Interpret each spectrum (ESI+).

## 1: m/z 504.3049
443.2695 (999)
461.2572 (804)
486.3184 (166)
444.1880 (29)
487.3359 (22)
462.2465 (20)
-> Best ion formula, uncertain: C23H48NNaO7P+. Some main peaks are unassigned, so the spectrum may be mixed. tR 1464 s.

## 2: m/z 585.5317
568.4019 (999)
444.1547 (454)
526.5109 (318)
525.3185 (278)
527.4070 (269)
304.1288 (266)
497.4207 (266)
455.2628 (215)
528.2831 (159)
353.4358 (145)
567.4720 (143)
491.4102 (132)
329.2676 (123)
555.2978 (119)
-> Best ion formula, uncertain: C36H70N2NaO2+. Another ion of the same compound would help confirm this. tR 1465 s.

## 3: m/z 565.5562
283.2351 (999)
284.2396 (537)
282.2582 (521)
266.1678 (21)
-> Best ion formula, uncertain: C36H71N2O2+. What was isolated is the M+2 isotope of that ion. tR 1466 s.

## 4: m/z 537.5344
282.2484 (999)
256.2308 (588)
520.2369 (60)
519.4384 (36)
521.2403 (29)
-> Best ion formula, uncertain: C34H69N2O2+. This scan alone may not settle the call. Some main peaks are unassigned, so the spectrum may be mixed. tR 1470 s.

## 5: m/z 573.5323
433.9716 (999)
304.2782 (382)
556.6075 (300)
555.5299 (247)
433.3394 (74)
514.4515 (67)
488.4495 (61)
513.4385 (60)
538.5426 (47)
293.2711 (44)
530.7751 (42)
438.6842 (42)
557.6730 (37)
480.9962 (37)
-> Composition C35H70N2NaO2+; not identified further. Another ion of the same compound would help confirm this. tR 1513 s.

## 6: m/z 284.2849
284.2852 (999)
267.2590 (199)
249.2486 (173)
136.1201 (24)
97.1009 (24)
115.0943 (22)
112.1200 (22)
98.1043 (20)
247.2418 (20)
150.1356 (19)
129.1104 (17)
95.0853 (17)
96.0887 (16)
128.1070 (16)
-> Precursor loses NH3 to 267.2590, H2O + NH3 to 249.2486. tR 1518 s.

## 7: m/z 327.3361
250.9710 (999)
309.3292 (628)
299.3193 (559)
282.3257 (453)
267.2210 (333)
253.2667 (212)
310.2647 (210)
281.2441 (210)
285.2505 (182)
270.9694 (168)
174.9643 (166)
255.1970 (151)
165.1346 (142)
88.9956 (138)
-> Best ion formula, uncertain: C20H43N2O+. This scan alone may not settle the call. tR 1519 s.

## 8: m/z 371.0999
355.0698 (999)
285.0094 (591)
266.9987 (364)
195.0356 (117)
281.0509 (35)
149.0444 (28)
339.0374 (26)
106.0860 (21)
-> Reads as siloxane background ion. Estimated probability 0.95. tR 1521 s.

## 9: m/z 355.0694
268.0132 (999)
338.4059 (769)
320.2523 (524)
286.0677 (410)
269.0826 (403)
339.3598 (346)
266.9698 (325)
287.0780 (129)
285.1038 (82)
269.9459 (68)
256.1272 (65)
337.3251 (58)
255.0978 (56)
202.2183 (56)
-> Reads as inorganic or metal-containing ion. This scan alone may not settle the call. Estimated probability 0.78. tR 1526 s.

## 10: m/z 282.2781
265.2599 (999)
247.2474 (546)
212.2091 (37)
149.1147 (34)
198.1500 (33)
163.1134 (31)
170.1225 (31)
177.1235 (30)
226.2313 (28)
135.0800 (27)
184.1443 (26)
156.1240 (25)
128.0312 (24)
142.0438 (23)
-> Composition C18H36NO+; not identified further. This scan alone may not settle the call. Some main peaks are unassigned, so the spectrum may be mixed. tR 1536 s.

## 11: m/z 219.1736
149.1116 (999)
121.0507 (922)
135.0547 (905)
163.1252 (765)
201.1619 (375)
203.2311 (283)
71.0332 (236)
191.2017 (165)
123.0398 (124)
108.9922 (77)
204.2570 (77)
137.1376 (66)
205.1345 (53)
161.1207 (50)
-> Best ion formula, uncertain: C15H23O+. This scan alone may not settle the call. tR 1545 s.

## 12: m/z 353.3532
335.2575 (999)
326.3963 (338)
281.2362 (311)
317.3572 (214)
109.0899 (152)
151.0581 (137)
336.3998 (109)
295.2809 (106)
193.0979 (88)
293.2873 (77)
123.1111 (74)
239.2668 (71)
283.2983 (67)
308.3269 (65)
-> Best ion formula, uncertain: C22H45N2O+. This scan alone may not settle the call. Some main peaks are unassigned, so the spectrum may be mixed. tR 1563 s.

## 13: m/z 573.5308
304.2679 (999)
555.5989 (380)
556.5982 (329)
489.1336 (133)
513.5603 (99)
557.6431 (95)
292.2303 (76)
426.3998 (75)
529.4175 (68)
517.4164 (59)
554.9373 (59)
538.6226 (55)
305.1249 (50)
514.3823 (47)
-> Composition C35H70N2NaO2+; not identified further. Another ion of the same compound would help confirm this. Some main peaks are unassigned, so the spectrum may be mixed. tR 1577 s.

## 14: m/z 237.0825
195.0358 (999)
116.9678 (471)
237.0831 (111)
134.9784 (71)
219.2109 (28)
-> Reads as calcium adduct ion (CaC8H21O3S+). Estimated probability 0.93. tR 1588 s.

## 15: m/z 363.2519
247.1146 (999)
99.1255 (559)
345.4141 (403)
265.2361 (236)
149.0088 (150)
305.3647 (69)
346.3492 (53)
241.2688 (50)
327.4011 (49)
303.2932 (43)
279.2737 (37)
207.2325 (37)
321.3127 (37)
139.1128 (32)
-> Composition C22H35O4+; not identified further. This scan alone may not settle the call. Some main peaks are unassigned, so the spectrum may be mixed. tR 1590 s.

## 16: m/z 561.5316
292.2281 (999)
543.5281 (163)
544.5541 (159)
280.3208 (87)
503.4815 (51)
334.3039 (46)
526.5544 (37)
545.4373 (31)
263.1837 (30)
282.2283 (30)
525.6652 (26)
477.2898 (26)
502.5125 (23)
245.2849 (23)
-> Best ion formula, uncertain: C34H70N2NaO2+. Another ion of the same compound would help confirm this. tR 1594 s.

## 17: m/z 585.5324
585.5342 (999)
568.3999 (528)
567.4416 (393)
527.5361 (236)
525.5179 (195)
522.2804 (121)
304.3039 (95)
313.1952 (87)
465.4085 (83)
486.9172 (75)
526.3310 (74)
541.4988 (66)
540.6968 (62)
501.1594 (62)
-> Composition C36H70N2NaO2+; not identified further. Another ion of the same compound would help confirm this. tR 1601 s.

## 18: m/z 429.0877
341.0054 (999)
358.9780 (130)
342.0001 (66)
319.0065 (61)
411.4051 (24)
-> Reads as siloxane background ion. This scan alone may not settle the call. Estimated probability 0.93. tR 1616 s.

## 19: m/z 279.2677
279.2677 (999) (C19H35O+ precursor)
261.2574 (210) (C19H33+ loss of H2O)
97.1009 (115) (C7H13+)
95.0852 (102) (C7H11+)
109.1010 (95) (C8H13+)
135.1168 (79) (C10H15+)
111.1166 (73) (C8H15+)
123.1168 (54) (C9H15+)
121.1010 (53) (C9H13+)
149.1324 (52) (C11H17+)
163.1479 (42) (C12H19+)
111.0804 (31) (C7H11O+)
137.1324 (30) (C10H17+)
165.1635 (22) (C12H21+)
-> A weak lead: FA 19:1, C19H36O2, [M+H-H2O]+. Estimated probability 0.52. tR 1624 s.

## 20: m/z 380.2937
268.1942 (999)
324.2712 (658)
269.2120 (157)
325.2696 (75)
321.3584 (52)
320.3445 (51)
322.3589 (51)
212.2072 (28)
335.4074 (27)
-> Composition C26H38NO+; not identified further. This scan alone may not settle the call. tR 1634 s.

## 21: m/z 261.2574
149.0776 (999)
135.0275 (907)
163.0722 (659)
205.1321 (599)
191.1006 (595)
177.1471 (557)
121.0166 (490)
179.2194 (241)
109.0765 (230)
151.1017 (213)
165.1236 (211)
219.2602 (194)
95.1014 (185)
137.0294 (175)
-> Composition C19H33+; not identified further. This scan alone may not settle the call. Some main peaks are unassigned, so the spectrum may be mixed. tR 1639 s.

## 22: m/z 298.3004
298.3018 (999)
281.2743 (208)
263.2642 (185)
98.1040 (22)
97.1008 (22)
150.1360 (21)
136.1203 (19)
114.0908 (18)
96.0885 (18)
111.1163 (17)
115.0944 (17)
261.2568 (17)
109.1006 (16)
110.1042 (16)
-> Precursor loses NH3 to 281.2743, H2O + NH3 to 263.2642. By mass alone: 97.1008 C7H13+. tR 1641 s.

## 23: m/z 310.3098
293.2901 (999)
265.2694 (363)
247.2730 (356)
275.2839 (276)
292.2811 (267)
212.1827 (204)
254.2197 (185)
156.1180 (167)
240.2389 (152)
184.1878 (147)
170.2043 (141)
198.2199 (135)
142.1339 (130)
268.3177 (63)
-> Best ion formula, uncertain: C20H40NO+. This scan alone may not settle the call. tR 1644 s.

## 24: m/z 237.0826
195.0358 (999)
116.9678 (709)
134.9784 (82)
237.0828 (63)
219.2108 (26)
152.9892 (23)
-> Reads as calcium adduct ion (CaC8H21O3S+). Estimated probability 0.93. tR 1652 s.

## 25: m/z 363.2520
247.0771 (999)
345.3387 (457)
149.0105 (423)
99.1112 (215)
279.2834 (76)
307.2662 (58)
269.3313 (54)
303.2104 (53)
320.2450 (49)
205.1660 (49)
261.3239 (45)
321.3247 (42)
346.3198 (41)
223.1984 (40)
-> Composition C22H35O4+; not identified further. This scan alone may not settle the call. Some main peaks are unassigned, so the spectrum may be mixed. tR 1654 s.

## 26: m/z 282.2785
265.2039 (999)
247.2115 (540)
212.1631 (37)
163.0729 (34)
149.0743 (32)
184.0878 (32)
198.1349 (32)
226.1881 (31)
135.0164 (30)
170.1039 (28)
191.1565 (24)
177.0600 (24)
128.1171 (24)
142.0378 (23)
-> Best ion formula, uncertain: C18H36NO+. Some main peaks are unassigned, so the spectrum may be mixed. tR 1670 s.

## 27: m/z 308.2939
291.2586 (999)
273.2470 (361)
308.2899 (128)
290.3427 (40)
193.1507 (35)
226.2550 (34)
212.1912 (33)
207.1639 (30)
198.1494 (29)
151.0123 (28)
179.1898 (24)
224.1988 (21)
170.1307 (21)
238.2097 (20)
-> Composition C20H38NO+; not identified further. This scan alone may not settle the call. Some main peaks are unassigned, so the spectrum may be mixed. tR 1679 s.

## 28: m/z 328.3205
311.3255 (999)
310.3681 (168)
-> Composition C20H42NO2+; not identified further. Some main peaks are unassigned, so the spectrum may be mixed. tR 1686 s.

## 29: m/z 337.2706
337.2709 (999) (C19H38NaO3+ precursor)
97.1006 (17) (C7H13+)
109.1009 (15) (C8H13+)
95.0853 (15) (C7H11+)
123.8579 (14)
111.1175 (13) (C8H15+)
-> Best ion formula, uncertain: C19H38NaO3+. Another ion of the same compound would help confirm this. Estimated probability 0.59. tR 1711 s.

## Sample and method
Source: Homo sapiens
Instrument: LTQ Orbitrap Velos
Study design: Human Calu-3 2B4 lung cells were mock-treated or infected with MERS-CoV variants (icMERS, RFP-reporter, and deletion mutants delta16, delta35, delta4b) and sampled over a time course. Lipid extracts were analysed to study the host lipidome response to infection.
Treatment: MERS-CoV delta4b mutant infection
Time: 7 hours
Method: lipidomics, positive mode
Material: Calu-3 2B4 cells
Title: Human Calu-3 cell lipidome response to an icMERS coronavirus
